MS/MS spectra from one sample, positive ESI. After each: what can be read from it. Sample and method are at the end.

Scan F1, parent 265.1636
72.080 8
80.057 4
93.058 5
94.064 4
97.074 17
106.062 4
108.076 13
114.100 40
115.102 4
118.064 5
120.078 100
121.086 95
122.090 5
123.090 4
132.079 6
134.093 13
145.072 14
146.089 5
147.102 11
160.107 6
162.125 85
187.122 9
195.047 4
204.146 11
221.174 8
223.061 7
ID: Candidate ion formulas, none certain: C12H25O6+ 0.51. The first would be C12H24O6 as [M+H]+. Under C12H25O6+: assigned ions: 221.174 C11H25O4+, 147.102 C7H15O3+, 121.086 C5H13O3+. Retention time: 3.7 min.

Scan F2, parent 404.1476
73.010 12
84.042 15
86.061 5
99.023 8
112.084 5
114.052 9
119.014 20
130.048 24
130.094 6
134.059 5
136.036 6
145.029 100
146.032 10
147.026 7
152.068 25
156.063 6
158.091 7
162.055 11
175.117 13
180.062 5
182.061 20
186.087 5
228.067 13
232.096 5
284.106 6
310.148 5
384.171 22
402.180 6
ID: Ion formula probably C19H25F3NO3S+. Confidence 0.54. Retention time: 3.3 min.
Peak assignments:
m/z 228.067 C8H13F3NOS+ (C11H12O2 lost)
m/z 156.063 C5H9F3NO+
m/z 152.068 C6H9F3N+
m/z 136.036 C5H5F3N+
m/z 134.059 C8H8NO+
m/z 119.014 C4H4FO3+
m/z 114.052 C3H7F3N+
m/z 86.061 C4H8NO+
m/z 73.010 C3H5S+

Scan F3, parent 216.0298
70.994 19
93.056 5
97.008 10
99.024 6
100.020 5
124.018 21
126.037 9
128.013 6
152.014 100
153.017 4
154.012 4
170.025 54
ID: Mass differences fit CH2O2 to 170.025, CH2O2 + H2O to 152.014. Retention time: 2.8 min.

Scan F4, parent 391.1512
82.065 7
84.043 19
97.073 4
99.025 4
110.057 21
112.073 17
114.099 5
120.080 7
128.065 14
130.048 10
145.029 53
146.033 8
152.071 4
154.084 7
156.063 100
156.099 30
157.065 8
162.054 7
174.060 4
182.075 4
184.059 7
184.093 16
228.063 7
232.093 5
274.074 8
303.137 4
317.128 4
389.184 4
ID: Low-mass fragments fit 120.080 C8H10N+, 82.065 C5H8N+. Retention time: 3.5 min.

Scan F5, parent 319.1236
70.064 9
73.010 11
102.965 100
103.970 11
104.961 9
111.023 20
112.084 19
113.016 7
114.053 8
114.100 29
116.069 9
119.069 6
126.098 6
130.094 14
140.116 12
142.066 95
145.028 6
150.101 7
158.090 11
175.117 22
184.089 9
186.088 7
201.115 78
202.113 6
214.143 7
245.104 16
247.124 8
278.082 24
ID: Low-mass fragments fit 142.066 C10H8N+, 70.064 C4H8N+. Retention time: 2.1 min.

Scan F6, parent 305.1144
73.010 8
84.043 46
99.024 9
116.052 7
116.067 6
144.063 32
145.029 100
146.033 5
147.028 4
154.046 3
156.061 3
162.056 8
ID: Ion C12H21N2O5S+, likely [M+H]+ of C12H20N2O5S; structure open. Retention time: 2.5 min.

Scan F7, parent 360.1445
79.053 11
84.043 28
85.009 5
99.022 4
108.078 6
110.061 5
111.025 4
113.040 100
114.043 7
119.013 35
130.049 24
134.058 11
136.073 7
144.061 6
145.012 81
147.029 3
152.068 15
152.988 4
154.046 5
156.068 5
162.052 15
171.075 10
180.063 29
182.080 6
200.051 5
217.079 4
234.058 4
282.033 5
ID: Low-mass fragments fit 171.075 C7H11N2O3+. Retention time: 3.6 min.

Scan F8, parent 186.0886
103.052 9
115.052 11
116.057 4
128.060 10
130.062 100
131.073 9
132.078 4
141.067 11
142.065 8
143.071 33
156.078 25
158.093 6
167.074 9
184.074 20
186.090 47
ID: Mass differences fit CH2O to 156.078, CH3NO to 141.067. Low-mass fragments fit 143.071 C7H11O3+, 142.065 C10H8N+. Retention time: 3.6 min.

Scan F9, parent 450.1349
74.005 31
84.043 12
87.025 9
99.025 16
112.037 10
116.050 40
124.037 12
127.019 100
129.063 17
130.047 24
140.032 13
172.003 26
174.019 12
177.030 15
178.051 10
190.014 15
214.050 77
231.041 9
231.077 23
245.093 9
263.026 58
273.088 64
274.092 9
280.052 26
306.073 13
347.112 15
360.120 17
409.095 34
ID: Tentatively CC=CSCC(NC(=O)CCC(N)C(=O)O)C(=O)NC(CS(=O)C=CC)C(=O)O or a related isomer (C17H27N3O7S2, [M+H]+). Confidence 0.50. Retention time: 2.0 min.
Peak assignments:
m/z 409.095 C14H23N3O7S2+•
m/z 360.120 C14H22N3O6S+ (C3H6OS lost)
m/z 347.112 C13H21N3O6S+•
m/z 306.073 C14H16N3OS2+ (C3H12O6 lost)
m/z 273.088 C11H17N2O4S+ (C6H11NO3S lost)
m/z 263.026 C6H15O7S2+ (C11H13N3 lost)
m/z 231.077 C12H11N2O3+
m/z 177.030 C8H5N2O3+
m/z 127.019 C4H5N3S+•

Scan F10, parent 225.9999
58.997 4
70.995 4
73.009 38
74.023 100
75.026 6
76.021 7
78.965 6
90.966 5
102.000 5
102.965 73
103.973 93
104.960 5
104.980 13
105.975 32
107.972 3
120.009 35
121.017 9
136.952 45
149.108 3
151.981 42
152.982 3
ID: Ion formula probably C6H12NO2S3+. The call may need more than this one scan. Retention time: 2.0 min.

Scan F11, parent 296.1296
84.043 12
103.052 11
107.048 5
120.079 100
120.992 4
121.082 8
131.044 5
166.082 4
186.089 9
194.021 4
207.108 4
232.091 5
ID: Candidate ion formulas, none certain: C15H22NO3S+ 0.11. Retention time: 2.0 min.

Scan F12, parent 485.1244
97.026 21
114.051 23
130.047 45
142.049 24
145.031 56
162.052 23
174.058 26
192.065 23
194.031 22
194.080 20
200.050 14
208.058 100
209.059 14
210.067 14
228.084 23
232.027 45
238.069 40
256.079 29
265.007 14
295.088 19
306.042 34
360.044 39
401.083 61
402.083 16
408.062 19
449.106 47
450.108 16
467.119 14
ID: Mass differences fit 2 H2O to 449.106. Low-mass fragments fit 142.049 C6H8NO3+. Retention time: 2.8 min.

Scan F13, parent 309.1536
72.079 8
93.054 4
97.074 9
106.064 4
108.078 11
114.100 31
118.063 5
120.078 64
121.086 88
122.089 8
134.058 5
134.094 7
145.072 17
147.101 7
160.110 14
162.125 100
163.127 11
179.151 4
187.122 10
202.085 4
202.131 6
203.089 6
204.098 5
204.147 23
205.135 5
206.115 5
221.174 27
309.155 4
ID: Candidate ion formulas, none certain: C14H21N4O4+ 0.18. Low-mass fragments fit 121.086 C5H13O3+. Retention time: 3.6 min.

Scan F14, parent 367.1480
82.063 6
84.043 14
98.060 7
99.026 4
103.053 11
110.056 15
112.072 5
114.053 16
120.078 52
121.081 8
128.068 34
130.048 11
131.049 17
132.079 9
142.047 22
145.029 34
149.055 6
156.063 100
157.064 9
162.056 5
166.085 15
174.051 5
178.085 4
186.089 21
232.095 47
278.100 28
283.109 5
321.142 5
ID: Ion C17H23N2O7+, likely [M+H]+ of C17H22N2O7; structure open. Retention time: 1.8 min.

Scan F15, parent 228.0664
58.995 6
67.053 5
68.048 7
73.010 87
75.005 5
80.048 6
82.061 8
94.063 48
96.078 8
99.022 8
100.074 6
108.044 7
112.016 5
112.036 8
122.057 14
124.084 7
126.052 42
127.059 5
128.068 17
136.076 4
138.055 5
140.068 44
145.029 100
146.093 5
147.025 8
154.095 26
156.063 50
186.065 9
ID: Low-mass fragments fit 80.048 C5H6N+. Retention time: 3.2 min.

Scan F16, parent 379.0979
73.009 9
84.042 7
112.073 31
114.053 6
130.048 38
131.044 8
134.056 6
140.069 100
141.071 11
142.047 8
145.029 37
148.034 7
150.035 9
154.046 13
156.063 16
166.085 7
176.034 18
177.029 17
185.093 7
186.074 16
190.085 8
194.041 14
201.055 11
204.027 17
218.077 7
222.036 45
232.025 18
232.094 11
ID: Ion formula probably C16H20NaO9+. This scan alone may not settle the call. Retention time: 3.3 min.

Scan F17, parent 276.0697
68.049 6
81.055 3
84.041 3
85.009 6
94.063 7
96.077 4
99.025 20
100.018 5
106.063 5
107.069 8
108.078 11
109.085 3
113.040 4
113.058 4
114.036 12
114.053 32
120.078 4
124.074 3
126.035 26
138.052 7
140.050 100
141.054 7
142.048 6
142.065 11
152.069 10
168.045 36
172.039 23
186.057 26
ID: Low-mass fragments fit 142.065 C10H8N+, 107.069 C4H11O3+, 68.049 C4H6N+. Retention time: 3.5 min.

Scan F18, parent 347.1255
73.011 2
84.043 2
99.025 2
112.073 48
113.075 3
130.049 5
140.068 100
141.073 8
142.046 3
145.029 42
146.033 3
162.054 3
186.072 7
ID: Ion C14H23N2O6S+, likely [M+H]+ of C14H22N2O6S; structure open. Much of the strong signal is not assigned to this ion. Retention time: 1.8 min.

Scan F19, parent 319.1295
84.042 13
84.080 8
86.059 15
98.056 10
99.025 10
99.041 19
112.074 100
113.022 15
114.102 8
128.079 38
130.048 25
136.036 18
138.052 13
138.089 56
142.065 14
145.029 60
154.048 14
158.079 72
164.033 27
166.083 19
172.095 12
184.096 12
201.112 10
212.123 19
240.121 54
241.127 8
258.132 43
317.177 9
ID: Low-mass fragments fit 142.065 C10H8N+, 114.102 C5H12N3+, 86.059 C4H8NO+, 84.080 C5H10N+. Retention time: 1.8 min.

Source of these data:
Source given for the study: food metagenome
MS platform: maXis
Method: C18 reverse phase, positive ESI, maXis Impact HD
Extract: ethanol-water
Material: food
Dataset: GFOP - Food - Plate1-26;28
